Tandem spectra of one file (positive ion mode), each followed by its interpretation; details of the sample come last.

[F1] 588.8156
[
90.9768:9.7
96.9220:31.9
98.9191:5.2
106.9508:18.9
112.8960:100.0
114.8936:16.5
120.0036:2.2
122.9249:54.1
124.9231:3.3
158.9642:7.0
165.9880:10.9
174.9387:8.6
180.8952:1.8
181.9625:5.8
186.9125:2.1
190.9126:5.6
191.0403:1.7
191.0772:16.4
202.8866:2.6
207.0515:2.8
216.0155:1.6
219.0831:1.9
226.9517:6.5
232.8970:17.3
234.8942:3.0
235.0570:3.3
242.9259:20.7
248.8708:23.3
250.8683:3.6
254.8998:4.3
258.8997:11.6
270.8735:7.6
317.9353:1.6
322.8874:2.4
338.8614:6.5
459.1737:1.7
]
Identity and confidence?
Reads as inorganic or metal-containing ion. It comes off at 0.6 min.

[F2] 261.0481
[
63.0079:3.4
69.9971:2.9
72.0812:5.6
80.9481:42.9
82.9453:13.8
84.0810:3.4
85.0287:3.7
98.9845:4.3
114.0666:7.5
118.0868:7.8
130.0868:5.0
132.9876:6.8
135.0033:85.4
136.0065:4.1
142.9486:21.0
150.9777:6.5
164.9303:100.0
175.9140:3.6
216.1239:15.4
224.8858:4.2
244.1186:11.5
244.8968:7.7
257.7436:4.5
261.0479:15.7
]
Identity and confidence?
Low-mass fragments fit 114.0666 C4H8N3O+. It comes off at 0.8 min.

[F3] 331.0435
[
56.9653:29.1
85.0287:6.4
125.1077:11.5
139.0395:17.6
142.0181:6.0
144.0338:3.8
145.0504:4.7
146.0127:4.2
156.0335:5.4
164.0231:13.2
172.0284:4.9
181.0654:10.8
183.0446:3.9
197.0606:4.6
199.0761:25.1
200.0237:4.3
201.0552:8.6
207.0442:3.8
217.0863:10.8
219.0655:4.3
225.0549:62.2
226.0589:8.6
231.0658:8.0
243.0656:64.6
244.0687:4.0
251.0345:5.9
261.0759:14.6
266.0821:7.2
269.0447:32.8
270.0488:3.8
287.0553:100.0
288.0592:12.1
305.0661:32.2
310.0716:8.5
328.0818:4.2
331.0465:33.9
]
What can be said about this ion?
Low-mass fragments fit 139.0395 C7H7O3+, 125.1077 C7H13N2+, 85.0287 C4H5O2+. Candidate ion formulas, none certain: C10H12N4O7P+, score 0.08. It comes off at 2.5 min.

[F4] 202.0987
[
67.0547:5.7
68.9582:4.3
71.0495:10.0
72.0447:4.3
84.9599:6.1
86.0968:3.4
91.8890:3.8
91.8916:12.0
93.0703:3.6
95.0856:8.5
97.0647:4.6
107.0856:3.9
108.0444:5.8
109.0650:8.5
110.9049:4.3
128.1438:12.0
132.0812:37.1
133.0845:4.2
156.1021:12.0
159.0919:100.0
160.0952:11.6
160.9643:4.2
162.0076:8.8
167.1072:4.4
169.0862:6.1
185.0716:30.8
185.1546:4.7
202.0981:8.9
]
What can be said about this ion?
Precursor loses NH3 to 185.0716, HNCO to 159.0919. Fragment formulas: 185.0716 C11H9N2O+, 159.0919 C10H11N2+, 132.0812 C9H10N+, 109.0650 C7H9O+, 108.0444 C6H6NO+, 71.0495 C4H7O+. Tentative composition C11H12N3O+. It comes off at 3.5 min.

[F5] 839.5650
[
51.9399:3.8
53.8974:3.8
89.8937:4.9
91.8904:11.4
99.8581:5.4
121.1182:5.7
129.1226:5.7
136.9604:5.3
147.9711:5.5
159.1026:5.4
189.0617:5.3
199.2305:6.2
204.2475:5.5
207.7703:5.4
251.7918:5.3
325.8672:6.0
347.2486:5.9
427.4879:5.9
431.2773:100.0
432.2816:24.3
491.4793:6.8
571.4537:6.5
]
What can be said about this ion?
Assigned ions: 571.4537 C31H64NaO7+, 491.4793 C31H64NaO2+, 431.2773 C24H40NaO5+, 159.1026 C8H15O3+. Tentative composition C48H80NaO10+. It comes off at 5.3 min.

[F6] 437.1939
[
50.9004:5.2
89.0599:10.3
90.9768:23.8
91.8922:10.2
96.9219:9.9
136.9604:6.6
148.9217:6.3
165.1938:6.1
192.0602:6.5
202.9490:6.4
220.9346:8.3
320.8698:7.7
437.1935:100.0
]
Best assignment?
Tentative composition C24H30NaO6+. A better scan would help confirm this. It comes off at 6.1 min.

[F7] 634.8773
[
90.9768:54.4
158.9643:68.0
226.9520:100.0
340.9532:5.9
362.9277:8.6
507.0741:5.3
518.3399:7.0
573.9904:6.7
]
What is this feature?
Reads as inorganic or metal-containing ion. It comes off at 9.7 min.

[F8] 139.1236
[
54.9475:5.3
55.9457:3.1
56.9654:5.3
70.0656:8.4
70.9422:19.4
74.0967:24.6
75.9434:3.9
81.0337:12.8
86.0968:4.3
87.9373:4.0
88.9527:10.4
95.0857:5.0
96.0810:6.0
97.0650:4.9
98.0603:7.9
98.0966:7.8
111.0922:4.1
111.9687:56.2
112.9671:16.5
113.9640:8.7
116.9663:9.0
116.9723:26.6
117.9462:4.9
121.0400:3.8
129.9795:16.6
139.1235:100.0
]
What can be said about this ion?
Tentative composition C8H15N2+. This spectrum alone may not be enough to confirm it. Much of the strong signal is not assigned to this ion. It comes off at 11.3 min.

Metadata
Source: Rattus norvegicus
Mass spectrometer: Q Exactive
Sex: female
Project: Nicotine Feeding Response Metabolomics
Tags: nicotine, untargetted metabolomics
Accession: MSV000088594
